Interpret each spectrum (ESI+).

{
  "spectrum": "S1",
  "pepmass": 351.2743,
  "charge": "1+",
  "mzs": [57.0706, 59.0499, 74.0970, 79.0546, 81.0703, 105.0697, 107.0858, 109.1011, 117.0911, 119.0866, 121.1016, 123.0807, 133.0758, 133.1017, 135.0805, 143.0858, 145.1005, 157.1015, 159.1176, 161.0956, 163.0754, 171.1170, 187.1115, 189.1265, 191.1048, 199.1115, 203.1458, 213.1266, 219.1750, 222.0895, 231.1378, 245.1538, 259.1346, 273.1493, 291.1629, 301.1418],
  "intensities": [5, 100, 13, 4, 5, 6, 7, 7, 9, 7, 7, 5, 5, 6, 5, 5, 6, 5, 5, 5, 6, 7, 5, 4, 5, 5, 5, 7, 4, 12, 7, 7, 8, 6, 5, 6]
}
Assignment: Best ion formula, uncertain: C18H39O6+. Retention 7.8 min.
Annotated peaks: 219.1750 C15H23O+; 171.1170 C13H15+; 159.1176 C12H15+; 157.1015 C12H13+; 143.0858 C11H11+; 135.0805 C9H11O+; 133.1017 C10H13+; 123.0807 C8H11O+; 121.1016 C9H13+; 119.0866 C9H11+; 117.0911 C6H13O2+; 109.1011 C8H13+; 107.0858 C8H11+; 105.0697 C8H9+; 81.0703 C6H9+; 59.0499 C3H7O+; 57.0706 C4H9+

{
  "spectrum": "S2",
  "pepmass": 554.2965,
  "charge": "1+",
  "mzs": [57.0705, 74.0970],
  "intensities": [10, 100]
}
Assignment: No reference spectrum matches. Formula candidates: C28H44NO10+ (55% of fragment height). Low-mass fragments fit 74.0970 C4H12N+. Retention 7.9 min.

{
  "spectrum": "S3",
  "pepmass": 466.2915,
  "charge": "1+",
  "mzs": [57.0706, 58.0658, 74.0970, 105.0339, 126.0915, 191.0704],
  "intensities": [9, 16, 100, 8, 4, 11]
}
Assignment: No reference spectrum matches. Formula candidates: C24H40N3O6+ (84% of fragment height); C22H45NO7P+ (89% of fragment height). Top candidate: [M+H]+ of C24H39N3O6. Under C24H40N3O6+: assigned ions: 191.0704 C11H11O3+, 126.0915 C7H12NO+, 105.0339 C7H5O+, 74.0970 C4H12N+, 58.0658 C3H8N+, 57.0706 C4H9+. Retention 8.0 min.

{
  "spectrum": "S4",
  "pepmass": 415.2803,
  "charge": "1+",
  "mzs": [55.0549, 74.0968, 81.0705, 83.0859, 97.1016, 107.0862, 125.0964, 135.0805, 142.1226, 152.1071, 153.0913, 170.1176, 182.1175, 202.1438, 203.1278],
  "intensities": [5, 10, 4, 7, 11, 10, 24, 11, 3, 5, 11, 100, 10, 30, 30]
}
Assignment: Best ion formula, uncertain: C21H39N2O6+. Retention 8.1 min.
Structure candidates for C21H38N2O6 [M+H]+, most likely first: COC(=O)CCCCCCCC(=O)NCNC(=O)CCCCCCCC(=O)OC (in silico) (12%); none of these (88%)
Annotated peaks: 203.1278 C10H19O4+; 202.1438 C10H20NO3+; 182.1175 C10H16NO2+; 170.1176 C9H16NO2+; 153.0913 C9H13O2+; 152.1071 C9H14NO+; 135.0805 C9H11O+; 125.0964 C8H13O+; 107.0862 C8H11+; 97.1016 C7H13+; 83.0859 C6H11+; 74.0968 C4H12N+; 55.0549 C4H7+

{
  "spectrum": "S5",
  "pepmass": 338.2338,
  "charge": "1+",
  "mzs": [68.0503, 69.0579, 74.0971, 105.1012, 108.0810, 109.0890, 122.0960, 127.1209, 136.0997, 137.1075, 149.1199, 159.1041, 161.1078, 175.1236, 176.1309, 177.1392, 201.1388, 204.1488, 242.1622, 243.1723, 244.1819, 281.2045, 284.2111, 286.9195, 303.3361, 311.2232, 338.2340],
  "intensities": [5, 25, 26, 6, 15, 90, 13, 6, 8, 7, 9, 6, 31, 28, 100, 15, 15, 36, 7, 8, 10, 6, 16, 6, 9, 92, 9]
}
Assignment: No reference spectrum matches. Formula candidates: C20H28N5+ (77% of fragment height). Under C20H28N5+: fragment formulas: 311.2232 C19H27N4+, 244.1819 C15H22N3+, 201.1388 C13H17N2+, 177.1392 C11H17N2+, 175.1236 C11H15N2+, 161.1078 C10H13N2+, 137.1075 C8H13N2+, 122.0960 C8H12N+, 108.0810 C7H10N+, 74.0971 C4H12N+, 68.0503 C4H6N+. Mass differences fit HCN to 311.2232. Retention 8.2 min.

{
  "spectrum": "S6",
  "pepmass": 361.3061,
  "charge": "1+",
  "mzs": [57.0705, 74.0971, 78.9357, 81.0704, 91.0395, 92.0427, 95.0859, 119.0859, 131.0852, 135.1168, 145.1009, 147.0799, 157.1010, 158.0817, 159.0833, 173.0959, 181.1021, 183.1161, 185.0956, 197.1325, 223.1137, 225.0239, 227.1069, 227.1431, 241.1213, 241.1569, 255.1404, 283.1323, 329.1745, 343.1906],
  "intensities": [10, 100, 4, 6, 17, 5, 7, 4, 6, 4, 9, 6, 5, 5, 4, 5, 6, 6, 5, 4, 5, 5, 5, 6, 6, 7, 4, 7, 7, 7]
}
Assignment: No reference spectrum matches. Formula candidates: C19H41N2O4+ (36% of fragment height). Low-mass fragments fit 158.0817 C7H12NO3+, 95.0859 C7H11+, 91.0395 C3H7O3+, 81.0704 C6H9+, 74.0971 C4H12N+. Retention 8.4 min.

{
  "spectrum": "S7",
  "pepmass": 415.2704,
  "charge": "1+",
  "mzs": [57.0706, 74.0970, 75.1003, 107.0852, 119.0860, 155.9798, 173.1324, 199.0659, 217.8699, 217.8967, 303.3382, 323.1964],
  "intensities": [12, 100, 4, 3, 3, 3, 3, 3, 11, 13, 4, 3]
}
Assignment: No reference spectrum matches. Formula candidates: C23H35N4O3+ (34% of fragment height). Low-mass fragments fit 74.0970 C4H12N+. Retention 8.5 min.

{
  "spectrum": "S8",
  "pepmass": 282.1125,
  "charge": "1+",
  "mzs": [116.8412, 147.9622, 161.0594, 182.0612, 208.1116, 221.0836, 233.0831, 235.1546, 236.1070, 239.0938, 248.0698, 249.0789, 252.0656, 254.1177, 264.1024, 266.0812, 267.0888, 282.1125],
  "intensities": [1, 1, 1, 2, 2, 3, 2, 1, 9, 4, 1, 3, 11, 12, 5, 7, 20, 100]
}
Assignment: Likely formula C17H15NO3 ([M+H]+, ion C17H16NO3+). Retention 8.9 min.
Annotated peaks: 282.1125 precursor; 266.0812 C16H12NO3+ (CH4 lost); 264.1024 C17H14NO2+ (H2O lost); 254.1177 C16H16NO2+ (CO lost); 252.0656 C15H10NO3+ (C2H6 lost); 249.0789 C16H11NO2+•; 236.1070 C16H14NO+ (CH2O2 lost); 221.0836 C15H11NO+•; 182.0612 C12H8NO+; 161.0594 C10H9O2+

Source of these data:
Source given for the study: environmental samples
MS platform: Q Exactive
Setting: CTD cast seawater
Method: LC-MS/MS positive mode, Q Exactive
Material: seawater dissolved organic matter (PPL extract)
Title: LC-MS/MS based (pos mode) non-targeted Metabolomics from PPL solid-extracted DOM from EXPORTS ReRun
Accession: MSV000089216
